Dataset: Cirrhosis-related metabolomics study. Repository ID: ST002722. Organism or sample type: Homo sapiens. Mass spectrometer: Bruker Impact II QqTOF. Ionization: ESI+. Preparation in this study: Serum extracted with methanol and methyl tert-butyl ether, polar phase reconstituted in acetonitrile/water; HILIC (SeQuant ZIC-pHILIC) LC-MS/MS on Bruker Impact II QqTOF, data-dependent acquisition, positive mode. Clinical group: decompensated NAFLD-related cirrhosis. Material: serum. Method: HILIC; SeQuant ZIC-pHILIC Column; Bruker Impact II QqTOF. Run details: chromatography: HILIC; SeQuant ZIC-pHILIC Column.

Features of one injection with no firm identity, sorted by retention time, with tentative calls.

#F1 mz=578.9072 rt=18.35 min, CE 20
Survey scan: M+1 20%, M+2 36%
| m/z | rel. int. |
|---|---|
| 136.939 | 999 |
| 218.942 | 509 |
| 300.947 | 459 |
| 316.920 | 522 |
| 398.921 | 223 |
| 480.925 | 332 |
Reads as inorganic or metal-containing ion. Estimated probability 0.80.

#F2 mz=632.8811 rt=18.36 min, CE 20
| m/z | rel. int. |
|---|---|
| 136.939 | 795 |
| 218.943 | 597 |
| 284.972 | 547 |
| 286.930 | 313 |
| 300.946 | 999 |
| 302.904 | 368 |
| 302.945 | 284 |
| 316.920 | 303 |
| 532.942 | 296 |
Reads as inorganic or metal-containing ion. Estimated probability 0.80.

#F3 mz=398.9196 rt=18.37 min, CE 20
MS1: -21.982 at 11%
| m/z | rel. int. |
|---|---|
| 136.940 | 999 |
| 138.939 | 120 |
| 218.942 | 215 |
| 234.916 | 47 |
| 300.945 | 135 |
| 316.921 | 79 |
Reads as inorganic or metal-containing ion. Estimated probability 0.80.

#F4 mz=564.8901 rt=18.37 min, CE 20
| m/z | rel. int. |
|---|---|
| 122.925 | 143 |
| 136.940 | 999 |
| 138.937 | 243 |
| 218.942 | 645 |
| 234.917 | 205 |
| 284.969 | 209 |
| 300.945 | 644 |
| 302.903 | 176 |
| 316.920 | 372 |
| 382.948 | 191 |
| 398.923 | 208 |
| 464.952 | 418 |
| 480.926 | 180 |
Reads as inorganic or metal-containing ion. Estimated probability 0.80.

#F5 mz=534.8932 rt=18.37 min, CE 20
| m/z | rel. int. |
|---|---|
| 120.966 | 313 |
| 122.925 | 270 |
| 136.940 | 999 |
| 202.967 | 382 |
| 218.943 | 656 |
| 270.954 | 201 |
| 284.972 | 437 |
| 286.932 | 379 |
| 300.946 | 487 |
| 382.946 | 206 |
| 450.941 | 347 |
Reads as inorganic or metal-containing ion. Estimated probability 0.80.

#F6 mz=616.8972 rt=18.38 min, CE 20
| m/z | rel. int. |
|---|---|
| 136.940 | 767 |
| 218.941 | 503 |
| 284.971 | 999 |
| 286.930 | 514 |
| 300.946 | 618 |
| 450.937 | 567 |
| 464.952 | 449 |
Reads as inorganic or metal-containing ion. Estimated probability 0.80.

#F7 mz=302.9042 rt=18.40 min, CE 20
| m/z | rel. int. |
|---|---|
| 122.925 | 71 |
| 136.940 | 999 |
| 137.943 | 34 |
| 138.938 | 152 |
Reads as inorganic or metal-containing ion. Estimated probability 0.80.

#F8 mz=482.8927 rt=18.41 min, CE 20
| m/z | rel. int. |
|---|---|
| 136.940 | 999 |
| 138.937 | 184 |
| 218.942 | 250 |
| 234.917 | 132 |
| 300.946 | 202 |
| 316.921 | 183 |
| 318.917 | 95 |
Reads as inorganic or metal-containing ion. Estimated probability 0.80.

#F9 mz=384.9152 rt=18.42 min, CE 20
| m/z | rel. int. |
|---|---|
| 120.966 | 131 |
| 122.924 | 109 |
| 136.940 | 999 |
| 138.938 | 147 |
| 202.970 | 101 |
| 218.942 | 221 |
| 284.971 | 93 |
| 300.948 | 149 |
Reads as inorganic or metal-containing ion. Estimated probability 0.80.

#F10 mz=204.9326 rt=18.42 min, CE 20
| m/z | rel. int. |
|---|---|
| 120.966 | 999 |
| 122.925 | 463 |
Reads as inorganic or metal-containing ion. Estimated probability 0.80.

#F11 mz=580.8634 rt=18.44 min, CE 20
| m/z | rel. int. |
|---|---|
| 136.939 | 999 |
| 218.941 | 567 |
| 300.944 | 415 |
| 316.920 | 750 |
Reads as inorganic or metal-containing ion. Estimated probability 0.80.

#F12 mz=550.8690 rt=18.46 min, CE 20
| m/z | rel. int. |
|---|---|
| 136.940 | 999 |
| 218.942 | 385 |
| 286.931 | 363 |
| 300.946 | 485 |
Reads as inorganic or metal-containing ion. Estimated probability 0.80.

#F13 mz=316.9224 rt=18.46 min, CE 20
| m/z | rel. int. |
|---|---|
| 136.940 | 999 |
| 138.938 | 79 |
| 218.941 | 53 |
Likely salt cluster ion: C4H9O8PNaK2+. Estimated probability 0.96.

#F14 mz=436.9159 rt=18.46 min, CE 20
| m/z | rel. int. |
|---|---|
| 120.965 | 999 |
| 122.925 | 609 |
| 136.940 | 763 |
Reads as inorganic or metal-containing ion. Estimated probability 0.80.

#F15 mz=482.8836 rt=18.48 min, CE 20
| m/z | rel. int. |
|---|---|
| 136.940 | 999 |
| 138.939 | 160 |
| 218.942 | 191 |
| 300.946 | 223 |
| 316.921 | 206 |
Reads as inorganic or metal-containing ion. Estimated probability 0.80.
